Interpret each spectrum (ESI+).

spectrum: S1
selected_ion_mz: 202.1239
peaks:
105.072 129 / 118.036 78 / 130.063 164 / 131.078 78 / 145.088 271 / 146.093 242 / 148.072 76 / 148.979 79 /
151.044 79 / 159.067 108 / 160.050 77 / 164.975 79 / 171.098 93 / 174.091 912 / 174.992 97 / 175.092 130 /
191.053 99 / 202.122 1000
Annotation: C13H16NO+; most likely C13H15NO as [M+H]+. No structure assigned. It comes off at 3.9 min.
Ranked candidates for C13H15NO [M+H]+: 6-ethoxy-2,4-dimethylquinoline, CCOc1ccc2nc(C)cc(C)c2c1 (0.20); O=Cc1cc2c3c(c1)CCCN3CCC2 (0.04); not listed (0.76)
Peaks: 202.122 C13H16NO+ (precursor); 174.091 C11H12NO+ loss of C2H4

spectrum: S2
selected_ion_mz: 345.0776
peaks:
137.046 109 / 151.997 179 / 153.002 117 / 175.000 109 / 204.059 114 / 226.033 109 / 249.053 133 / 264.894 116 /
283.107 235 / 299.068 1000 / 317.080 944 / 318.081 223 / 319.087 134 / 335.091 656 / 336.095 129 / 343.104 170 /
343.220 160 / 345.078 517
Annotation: Mass differences fit CO to 317.080, CH2O2 to 299.068, C2H8NO4P to 204.059. It comes off at 3.0 min.

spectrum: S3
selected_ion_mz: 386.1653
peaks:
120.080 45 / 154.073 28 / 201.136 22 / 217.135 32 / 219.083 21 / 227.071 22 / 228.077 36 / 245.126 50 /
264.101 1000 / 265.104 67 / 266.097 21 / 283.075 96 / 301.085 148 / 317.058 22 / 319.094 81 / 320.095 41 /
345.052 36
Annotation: Not annotated. It comes off at 3.8 min.

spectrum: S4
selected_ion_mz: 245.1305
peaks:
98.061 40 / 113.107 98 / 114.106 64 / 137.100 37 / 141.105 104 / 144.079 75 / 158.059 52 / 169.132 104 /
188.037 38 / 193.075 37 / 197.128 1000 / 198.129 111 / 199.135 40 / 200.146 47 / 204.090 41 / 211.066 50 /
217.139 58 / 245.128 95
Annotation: Tentative composition C14H17N2O2+. A better scan would help confirm this. It comes off at 4.1 min.

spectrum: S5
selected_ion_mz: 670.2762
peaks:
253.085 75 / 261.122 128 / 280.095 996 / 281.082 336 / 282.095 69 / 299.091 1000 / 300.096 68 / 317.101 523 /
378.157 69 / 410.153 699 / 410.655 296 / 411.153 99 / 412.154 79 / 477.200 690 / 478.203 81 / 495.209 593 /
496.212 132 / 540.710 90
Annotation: Ranked ion formulas (unconfirmed): C31H44NO15+, score 0.12. It comes off at 1.9 min.

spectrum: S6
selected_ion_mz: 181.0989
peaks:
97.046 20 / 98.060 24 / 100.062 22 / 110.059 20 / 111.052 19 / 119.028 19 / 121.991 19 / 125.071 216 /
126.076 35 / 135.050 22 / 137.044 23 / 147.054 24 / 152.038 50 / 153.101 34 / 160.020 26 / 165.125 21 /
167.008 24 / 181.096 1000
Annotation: Tentative composition C9H13N2O2+. A better scan would help confirm this. It comes off at 2.6 min.
Peaks: 181.096 C9H13N2O2+ (precursor); 153.101 C8H13N2O+ loss of CO; 147.054 C8H7N2O+ loss of CH6O; 125.071 C6H9N2O+ loss of C3H4O; 110.059 C6H8NO+ loss of C3H5NO; 98.060 C5H8NO+ loss of C4H5NO

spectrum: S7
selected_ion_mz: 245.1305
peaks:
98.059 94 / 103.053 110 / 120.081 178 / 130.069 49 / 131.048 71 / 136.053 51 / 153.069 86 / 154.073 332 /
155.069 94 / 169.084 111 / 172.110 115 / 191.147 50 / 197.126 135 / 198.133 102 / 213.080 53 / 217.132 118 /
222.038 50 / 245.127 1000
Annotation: Tentative composition C14H17N2O2+. It comes off at 3.5 min.
Ranked candidates for C14H16N2O2 [M+H]+: cyclo(L-Phe-D-Pro), O=C1NC(Cc2ccccc2)C(=O)N2CCCC12 (0.25); not listed (0.75)
Peaks: 245.127 C14H17N2O2+ (precursor); 217.132 C13H17N2O+ loss of CO; 172.110 C12H14N+ loss of C2H3NO2; 153.069 C12H9+ loss of C2H8N2O2; 131.048 C9H7O+; 120.081 C8H10N+; 103.053 C8H7+; 98.059 C5H8NO+

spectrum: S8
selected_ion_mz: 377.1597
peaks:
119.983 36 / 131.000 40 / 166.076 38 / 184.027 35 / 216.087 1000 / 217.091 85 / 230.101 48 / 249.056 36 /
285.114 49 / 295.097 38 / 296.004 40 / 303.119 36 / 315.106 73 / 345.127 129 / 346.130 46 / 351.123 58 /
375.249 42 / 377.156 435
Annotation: Tentatively COC(=O)NC(CCc1c(C)nc2n(C)c3nc[nH]c3c(=O)n12)C(=O)OC (C16H20N6O5, [M+H]+). A better scan would help confirm this. It comes off at 3.5 min.
Ranked candidates for C16H20N6O5 [M+H]+: COC(=O)NC(CCc1c(C)nc2n(C)c3nc[nH]c3c(=O)n12)C(=O)OC (0.62); not listed (0.38)
Peaks: 377.156 C16H21N6O5+ (precursor); 345.127 C15H17N6O4+ loss of CH4O; 315.106 C15H15N4O4+ loss of CH6N2O

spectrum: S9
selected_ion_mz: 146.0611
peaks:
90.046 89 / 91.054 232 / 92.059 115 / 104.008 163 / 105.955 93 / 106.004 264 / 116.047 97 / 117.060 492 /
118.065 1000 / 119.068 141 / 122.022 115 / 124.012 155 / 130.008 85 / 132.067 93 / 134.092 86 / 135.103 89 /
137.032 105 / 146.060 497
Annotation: The ion is C9H8NO+. It comes off at 3.9 min.

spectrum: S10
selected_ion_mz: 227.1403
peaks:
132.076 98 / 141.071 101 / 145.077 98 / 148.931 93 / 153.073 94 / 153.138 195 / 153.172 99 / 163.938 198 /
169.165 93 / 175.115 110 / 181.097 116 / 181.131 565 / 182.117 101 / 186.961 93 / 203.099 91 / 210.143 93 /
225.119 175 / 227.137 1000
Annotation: Tentative composition C11H19N2O3+. It comes off at 2.5 min.

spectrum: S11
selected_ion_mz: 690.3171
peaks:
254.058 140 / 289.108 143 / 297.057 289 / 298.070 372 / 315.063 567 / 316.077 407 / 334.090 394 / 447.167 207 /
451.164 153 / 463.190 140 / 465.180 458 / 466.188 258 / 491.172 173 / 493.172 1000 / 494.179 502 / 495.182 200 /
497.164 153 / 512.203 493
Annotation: Ranked ion formulas (unconfirmed): C35H48NO13+, score 0.11. It comes off at 1.9 min.

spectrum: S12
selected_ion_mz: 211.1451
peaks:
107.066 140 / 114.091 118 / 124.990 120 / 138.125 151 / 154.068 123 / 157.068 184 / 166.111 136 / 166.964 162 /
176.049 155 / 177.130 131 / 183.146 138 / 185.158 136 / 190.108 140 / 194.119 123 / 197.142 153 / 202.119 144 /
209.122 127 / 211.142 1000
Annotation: Tentative composition C11H19N2O2+. A better scan would help confirm this. Some main peaks are unassigned, so the spectrum may be mixed. It comes off at 3.6 min.

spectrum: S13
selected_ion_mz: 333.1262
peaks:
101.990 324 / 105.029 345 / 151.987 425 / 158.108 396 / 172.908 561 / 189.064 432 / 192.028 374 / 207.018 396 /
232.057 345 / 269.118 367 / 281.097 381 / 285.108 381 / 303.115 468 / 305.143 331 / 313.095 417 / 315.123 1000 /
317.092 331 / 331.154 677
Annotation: Tentative composition C18H18N2NaO3+. Another ion of the same compound would help confirm this. It comes off at 4.0 min.

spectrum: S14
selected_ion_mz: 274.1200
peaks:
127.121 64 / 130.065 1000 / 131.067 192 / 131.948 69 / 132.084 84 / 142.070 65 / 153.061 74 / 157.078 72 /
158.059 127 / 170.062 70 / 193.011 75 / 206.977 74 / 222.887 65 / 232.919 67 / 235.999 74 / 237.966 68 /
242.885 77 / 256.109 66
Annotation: Tentative composition C14H16N3O3+. It comes off at 2.1 min.
Peaks: 256.109 C14H14N3O2+ loss of H2O; 170.062 C11H8NO+; 158.059 C10H8NO+; 130.065 C9H8N+

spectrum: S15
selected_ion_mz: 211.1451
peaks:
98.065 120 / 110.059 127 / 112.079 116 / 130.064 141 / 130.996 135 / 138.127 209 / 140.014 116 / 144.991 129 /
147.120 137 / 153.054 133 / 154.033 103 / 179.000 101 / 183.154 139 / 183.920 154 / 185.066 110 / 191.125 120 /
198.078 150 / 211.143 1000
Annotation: Tentative composition C11H19N2O2+. Some main peaks are unassigned, so the spectrum may be mixed. It comes off at 4.2 min.

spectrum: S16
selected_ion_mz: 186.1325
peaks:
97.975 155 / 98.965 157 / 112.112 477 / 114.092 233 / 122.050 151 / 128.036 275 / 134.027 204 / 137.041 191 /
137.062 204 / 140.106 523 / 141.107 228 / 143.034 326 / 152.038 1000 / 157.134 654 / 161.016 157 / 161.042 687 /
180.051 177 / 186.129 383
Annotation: Low-mass fragments fit 112.112 C7H14N+. It comes off at 2.6 min.

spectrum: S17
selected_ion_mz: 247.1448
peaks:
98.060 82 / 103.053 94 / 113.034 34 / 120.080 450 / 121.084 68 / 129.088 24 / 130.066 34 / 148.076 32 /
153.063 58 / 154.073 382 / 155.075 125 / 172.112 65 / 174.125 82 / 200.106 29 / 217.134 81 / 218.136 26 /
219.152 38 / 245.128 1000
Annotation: The ion is C14H19N2O2+. It comes off at 3.7 min.

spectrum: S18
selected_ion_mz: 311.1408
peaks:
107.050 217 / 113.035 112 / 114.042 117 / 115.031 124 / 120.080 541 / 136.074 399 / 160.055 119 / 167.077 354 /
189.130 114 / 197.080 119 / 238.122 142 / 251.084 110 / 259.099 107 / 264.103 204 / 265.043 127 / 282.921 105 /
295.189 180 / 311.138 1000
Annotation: Tentative composition C18H19N2O3+. It comes off at 3.8 min.
Ranked candidates for C18H18N2O3 [M+H]+: cyclo(L-Tyr-Phe), O=C1NC(Cc2ccc(O)cc2)C(=O)NC1Cc1ccccc1 (0.14); not listed (0.86)
Peaks: 311.138 C18H19N2O3+ (precursor); 264.103 C17H14NO2+ loss of CH5NO; 251.084 C15H11N2O2+ loss of C3H8O; 238.122 C16H16NO+ loss of C2H3NO2; 136.074 C8H10NO+; 120.080 C8H10N+; 113.035 C4H5N2O2+; 107.050 C7H7O+

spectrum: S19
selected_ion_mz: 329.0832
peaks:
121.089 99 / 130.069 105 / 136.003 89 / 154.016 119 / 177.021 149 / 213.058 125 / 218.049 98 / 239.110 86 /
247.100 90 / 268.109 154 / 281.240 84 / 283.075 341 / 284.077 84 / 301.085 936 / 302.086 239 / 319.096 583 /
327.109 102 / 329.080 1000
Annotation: Mass differences fit CO to 301.085, CH2O2 to 283.075. It comes off at 3.6 min.

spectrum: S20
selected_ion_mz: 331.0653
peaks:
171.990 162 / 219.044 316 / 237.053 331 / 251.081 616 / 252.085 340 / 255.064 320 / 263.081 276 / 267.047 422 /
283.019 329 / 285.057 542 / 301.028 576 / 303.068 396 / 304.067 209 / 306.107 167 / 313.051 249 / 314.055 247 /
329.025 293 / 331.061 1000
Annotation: Tentative composition C17H13ClFN2O2+. A better scan would help confirm this. It comes off at 2.6 min.
Peaks: 331.061 C17H13ClFN2O2+ (precursor); 313.051 C17H11ClFN2O+ loss of H2O; 303.068 C16H13ClFN2O+ loss of CO; 285.057 C16H11ClFN2+ loss of CH2O2; 263.081 C16H11N2O2+ loss of CH2ClF; 251.081 C15H11N2O2+ loss of C2H2ClF

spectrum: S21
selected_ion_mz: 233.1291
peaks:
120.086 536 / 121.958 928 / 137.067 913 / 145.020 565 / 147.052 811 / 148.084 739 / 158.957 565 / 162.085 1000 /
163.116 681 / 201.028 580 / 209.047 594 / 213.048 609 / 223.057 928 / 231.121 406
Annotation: Tentative composition C11H18N2NaO2+. Another ion of the same compound would help confirm this. It comes off at 3.1 min.

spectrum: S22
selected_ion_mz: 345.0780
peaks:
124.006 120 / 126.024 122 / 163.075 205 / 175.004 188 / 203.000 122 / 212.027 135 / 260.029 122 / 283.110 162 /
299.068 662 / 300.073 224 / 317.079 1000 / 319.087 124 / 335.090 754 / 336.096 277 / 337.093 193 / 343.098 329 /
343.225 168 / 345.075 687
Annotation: Mass differences fit CO to 317.079, CH2O2 to 299.068. It comes off at 2.0 min.

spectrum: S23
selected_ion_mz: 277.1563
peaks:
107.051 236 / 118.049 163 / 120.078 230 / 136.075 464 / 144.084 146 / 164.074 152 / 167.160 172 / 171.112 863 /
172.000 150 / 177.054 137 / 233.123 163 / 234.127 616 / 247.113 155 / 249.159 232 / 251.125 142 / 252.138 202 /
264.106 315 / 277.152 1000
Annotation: Tentative composition C15H21N2O3+. It comes off at 3.1 min.

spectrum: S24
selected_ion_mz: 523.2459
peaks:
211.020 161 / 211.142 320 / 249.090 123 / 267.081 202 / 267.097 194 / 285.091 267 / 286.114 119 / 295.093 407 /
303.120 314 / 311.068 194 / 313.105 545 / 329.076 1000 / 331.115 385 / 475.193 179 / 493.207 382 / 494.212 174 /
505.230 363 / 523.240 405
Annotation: Mass differences fit H2O to 505.230. It comes off at 3.1 min.

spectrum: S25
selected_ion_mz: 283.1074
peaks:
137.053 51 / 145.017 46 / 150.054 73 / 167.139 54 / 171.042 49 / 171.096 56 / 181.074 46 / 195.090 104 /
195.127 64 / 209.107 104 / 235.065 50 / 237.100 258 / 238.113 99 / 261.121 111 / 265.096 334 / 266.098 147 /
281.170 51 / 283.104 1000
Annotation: C14H16N2NaO3+; most likely C14H16N2O3 as [M+Na]+. No structure assigned. Another ion of the same compound would help confirm this. It comes off at 3.0 min.
Peaks: 283.104 C14H16N2NaO3+ (precursor); 265.096 C14H14N2NaO2+ loss of H2O; 237.100 C13H14N2NaO+ loss of CH2O2; 171.042 C9H8NaO2+

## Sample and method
Source given for the study: mixed oral bacterial isolates
MS platform: maXis
Material: biofilm extract
Dataset: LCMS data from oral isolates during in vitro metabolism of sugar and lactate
Keywords: oral bacteria
